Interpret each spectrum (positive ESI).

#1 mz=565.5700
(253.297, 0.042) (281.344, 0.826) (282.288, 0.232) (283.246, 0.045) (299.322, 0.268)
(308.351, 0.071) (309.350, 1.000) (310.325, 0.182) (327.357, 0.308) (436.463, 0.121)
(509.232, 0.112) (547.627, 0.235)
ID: Composition C36H73N2O2+; not identified further. This scan alone may not settle the call. It comes off at 3930 s.

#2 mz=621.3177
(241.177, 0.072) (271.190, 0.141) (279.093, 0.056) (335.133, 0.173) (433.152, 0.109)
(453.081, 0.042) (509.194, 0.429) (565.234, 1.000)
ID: Composition C33H51O7P2+; not identified further. This scan alone may not settle the call. It comes off at 3933 s.

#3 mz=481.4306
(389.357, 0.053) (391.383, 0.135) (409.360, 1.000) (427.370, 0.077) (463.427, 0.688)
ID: Composition C30H57O4+; not identified further. This scan alone may not settle the call. Some main peaks are unassigned, so the spectrum may be mixed. It comes off at 3934 s.

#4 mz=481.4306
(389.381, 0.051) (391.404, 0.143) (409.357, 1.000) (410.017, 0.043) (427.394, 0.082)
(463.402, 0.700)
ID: Composition C30H57O4+; not identified further. This scan alone may not settle the call. Some main peaks are unassigned, so the spectrum may be mixed. It comes off at 3935 s.

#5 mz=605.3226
(159.037, 0.049) (215.122, 0.091) (223.011, 0.091) (241.080, 0.115) (243.112, 0.053)
(271.213, 0.384) (279.095, 0.425) (297.115, 0.138) (335.174, 1.000) (353.142, 0.050)
(437.170, 0.060) [C22H31O5P2+] (493.205, 0.222) (549.267, 0.646)
ID: Likely Bis (2,4-di-tert-butylphenyl) pentaerythritol diphosphite, CC(C)(C)c1ccc(OP2OCC3(CO2)COP(Oc2ccc(C(C)(C)C)cc2C(C)(C)C)OC3)c(C(C)(C)C)c1 (C33H50O6P2, [M+H]+). This scan alone may not settle the call. Estimated probability 0.71. It comes off at 3958 s.
Chance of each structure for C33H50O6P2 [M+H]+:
  Bis (2,4-di-tert-butylphenyl) pentaerythritol diphosphite, CC(C)(C)c1ccc(OP2OCC3(CO2)COP(Oc2ccc(C(C)(C)C)cc2C(C)(C)C)OC3)c(C(C)(C)C)c1 (71%)
  something else (29%)

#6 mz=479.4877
(95.087, 0.130) [C7H11+] (97.102, 0.128) [C7H13+] (103.076, 0.018) [C5H11O2+] (109.102, 0.110) [C8H13+] (111.118, 0.072) [C8H15+]
(121.103, 0.018) [C9H13+] (123.118, 0.070) [C9H15+] (125.097, 0.022) [C8H13O+] (125.134, 0.029) [C9H17+] (135.118, 0.032) [C10H15+]
(137.134, 0.038) [C10H17+] (139.113, 0.029) [C9H15O+] (149.134, 0.026) [C11H17+] (151.150, 0.017) [C11H19+] (153.129, 0.024) [C10H17O+]
(163.150, 0.024) [C12H19+] (167.145, 0.020) [C11H19O+] (177.166, 0.017) [C13H21+] (181.161, 0.018) [C12H21O+] (405.414, 0.016) [C28H53O+ (loss of C4H10O)]
(407.428, 0.019) [C28H55O+ (loss of C4H8O)] (425.440, 0.361) [C28H57O2+ (loss of C4H6)] (479.486, 1.000) [C32H63O2+ precursor]
ID: Tentative composition C32H63O2+. Estimated probability 0.58. It comes off at 3963 s.

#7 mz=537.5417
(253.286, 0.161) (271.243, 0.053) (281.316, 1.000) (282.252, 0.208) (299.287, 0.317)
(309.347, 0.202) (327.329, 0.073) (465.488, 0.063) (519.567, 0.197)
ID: Composition C34H69N2O2+; not identified further. This scan alone may not settle the call. Some main peaks are unassigned, so the spectrum may be mixed. It comes off at 3972 s.

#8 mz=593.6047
(309.353, 1.000) [C22H45+] (310.283, 0.220) (327.355, 0.339) (575.613, 0.126)
ID: Tentative composition C38H77N2O2+. This scan alone may not settle the call. Estimated probability 0.77. It comes off at 3974 s.

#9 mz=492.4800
(228.235, 1.000) [C14H30NO+] (247.245, 0.093) [C18H31+] (265.256, 0.139) [C18H33O+] (282.283, 0.507) [C18H36NO+]
ID: Ion C32H62NO2+, likely [M+H]+ of C32H61NO2; structure open. Class: Fatty Acyls. Estimated probability 0.80. It comes off at 3980 s.
Chance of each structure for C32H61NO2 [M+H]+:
  CCCCCCCCC=CCCCCCCCC(=O)NC(=O)CCCCCCCCCCCCC (in silico) (20%)
  something else (80%)

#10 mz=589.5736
(281.290, 0.143) [C19H37O+] (282.296, 0.046) (299.272, 0.059) [C17H35N2O2+] (305.301, 1.000) [C20H37N2+] (306.253, 0.216)
(307.303, 0.151) (309.329, 0.926) [C20H41N2+] (310.270, 0.233) (323.288, 0.343) (325.312, 0.056) [C21H41O2+]
(327.314, 0.318) (333.334, 0.171) [C22H41N2+] (351.336, 0.055) (571.572, 0.326)
ID: Ion C38H73N2O2+, likely [M+H]+ of C38H72N2O2; structure open. Class: Fatty Acyls. This scan alone may not settle the call. Estimated probability 0.88. It comes off at 3981 s.
Chance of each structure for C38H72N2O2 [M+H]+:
  CCCCCC=CCC=CCCCCCCCC(=O)NCCNC(=O)CCCCCCCCCCCCCCCCC (in silico) (17%)
  something else (83%)

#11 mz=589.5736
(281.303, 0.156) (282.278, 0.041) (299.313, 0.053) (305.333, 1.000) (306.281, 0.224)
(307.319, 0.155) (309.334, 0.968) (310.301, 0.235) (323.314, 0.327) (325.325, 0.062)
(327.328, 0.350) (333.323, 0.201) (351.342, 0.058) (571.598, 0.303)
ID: Composition C38H73N2O2+; not identified further. This scan alone may not settle the call. Some main peaks are unassigned, so the spectrum may be mixed. It comes off at 3982 s.

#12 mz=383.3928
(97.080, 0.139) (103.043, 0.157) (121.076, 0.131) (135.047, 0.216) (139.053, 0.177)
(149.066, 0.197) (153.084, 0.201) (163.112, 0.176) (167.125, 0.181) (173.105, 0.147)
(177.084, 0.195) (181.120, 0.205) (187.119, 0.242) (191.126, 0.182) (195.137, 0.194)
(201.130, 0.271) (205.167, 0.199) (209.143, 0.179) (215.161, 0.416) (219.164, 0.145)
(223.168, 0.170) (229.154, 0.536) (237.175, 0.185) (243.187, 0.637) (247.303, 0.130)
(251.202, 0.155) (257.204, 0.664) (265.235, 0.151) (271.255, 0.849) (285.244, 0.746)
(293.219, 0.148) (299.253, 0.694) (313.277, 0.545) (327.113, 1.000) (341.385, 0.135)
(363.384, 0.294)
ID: Tentative composition C25H51O2+. This scan alone may not settle the call. Some main peaks are unassigned, so the spectrum may be mixed. It comes off at 3985 s.

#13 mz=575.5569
(282.293, 0.325) (294.281, 0.417) [C19H36NO+] (311.304, 0.098) (339.305, 0.041) [C20H39N2O2+] (546.540, 0.058)
(558.533, 1.000) [C37H68NO2+ (loss of NH3)] (575.565, 0.114)
ID: [M+H]+ of C37H70N2O2; a weak lead is N-[[[(E)-octadec-9-enoyl]amino]methyl]octadec-9-enamide, CCCCCCCCC=CCCCCCCCC(=O)NCNC(=O)CCCCCCCC=CCCCCCCCC or something close to it. This scan alone may not settle the call. Estimated probability 0.51. It comes off at 3990 s.
Chance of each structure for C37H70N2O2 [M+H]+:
  N-[[[(E)-octadec-9-enoyl]amino]methyl]octadec-9-enamide, CCCCCCCCC=CCCCCCCCC(=O)NCNC(=O)CCCCCCCC=CCCCCCCCC (39%)
  something else (61%)

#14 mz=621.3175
(215.111, 0.044) (241.155, 0.067) (271.174, 0.129) (279.092, 0.048) (335.125, 0.180)
(433.121, 0.130) (453.105, 0.049) (509.182, 0.421) (565.260, 1.000) [C29H43O7P2+ (loss of C4H8)]
ID: Ion C33H51O7P2+, likely [M+H]+ of C33H50O7P2; structure open. This scan alone may not settle the call. Estimated probability 0.89. It comes off at 3994 s.
Chance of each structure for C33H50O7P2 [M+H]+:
  CC(C)(C)c1ccc(OP2OCC3(CO2)COP(=O)(Oc2ccc(C(C)(C)C)cc2C(C)(C)C)OC3)c(C(C)(C)C)c1 (29%)
  CC(C)(C)c1ccc(OP2(=O)OCC3(CO2)COP(=O)(c2ccc(C(C)(C)C)cc2C(C)(C)C)OC3)c(C(C)(C)C)c1 (in silico) (3%)
  something else (68%)

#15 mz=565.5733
(281.299, 0.901) [C18H37N2+] (282.246, 0.177) [C17H32NO2+] (299.284, 0.287) (309.322, 1.000) [C21H41O+] (310.290, 0.206)
(327.297, 0.338) (509.191, 0.049) (547.591, 0.219)
ID: [M+H]+ of C36H72N2O2; a weak lead is N-[2-(hexadecanoylamino)ethyl]octadecanamide, CCCCCCCCCCCCCCCCCC(=O)NCCNC(=O)CCCCCCCCCCCCCCC or something close to it. This scan alone may not settle the call. Estimated probability 0.69. It comes off at 3994 s.
Chance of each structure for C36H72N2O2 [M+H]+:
  N-[2-(hexadecanoylamino)ethyl]octadecanamide, CCCCCCCCCCCCCCCCCC(=O)NCCNC(=O)CCCCCCCCCCCCCCC (69%)
  something else (31%)

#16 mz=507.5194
(95.087, 0.127) [C7H11+] (97.102, 0.121) [C7H13+] (103.076, 0.019) [C5H11O2+] (109.102, 0.103) [C8H13+] (111.118, 0.073) [C8H15+]
(121.102, 0.023) [C9H13+] (123.118, 0.071) [C9H15+] (125.097, 0.022) [C8H13O+] (125.134, 0.032) [C9H17+] (135.118, 0.029) [C10H15+]
(137.134, 0.042) [C10H17+] (139.113, 0.034) [C9H15O+] (149.134, 0.035) [C11H17+] (151.150, 0.017) [C11H19+] (153.129, 0.034) [C10H17O+]
(163.150, 0.023) [C12H19+] (167.145, 0.025) [C11H19O+] (177.166, 0.019) [C13H21+] (181.161, 0.019) [C12H21O+] (433.445, 0.025) [C30H57O+ (loss of C4H10O)]
(435.461, 0.017) [C30H59O+ (loss of C4H8O)] (453.471, 0.405) [C30H61O2+ (loss of C4H6)] (507.519, 1.000) [C34H67O2+ precursor]
ID: Tentative composition C34H67O2+. Estimated probability 0.52. It comes off at 3995 s.

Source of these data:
Species: Mus musculus
Acquired on: LTQ Orbitrap Velos
Preparation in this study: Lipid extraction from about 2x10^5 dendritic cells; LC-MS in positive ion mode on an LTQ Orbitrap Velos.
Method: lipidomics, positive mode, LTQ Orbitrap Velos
Material: dendritic cells
Time: 0 h
Treatment: untreated
Title: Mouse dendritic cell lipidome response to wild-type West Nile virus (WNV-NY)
